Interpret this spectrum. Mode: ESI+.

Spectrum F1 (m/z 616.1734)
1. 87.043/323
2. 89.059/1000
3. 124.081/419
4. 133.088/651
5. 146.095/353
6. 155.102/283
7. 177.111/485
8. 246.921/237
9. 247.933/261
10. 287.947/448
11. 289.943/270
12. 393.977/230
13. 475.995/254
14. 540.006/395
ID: Small ions: 89.059 C4H9O2+, 87.043 C4H7O2+. Often a marker: 89.059 (polyethylene glycol unit); isomers are possible. tR 252 s.

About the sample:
Species: Homo sapiens
Mass spectrometer: impact
This injection: material: feces; extract: ethanol-water (9:1); time: day 6; clinical group: healthy; method: C18 reverse phase, ESI positive, Maxis Impact HD
Dataset: Malawi Legume Study
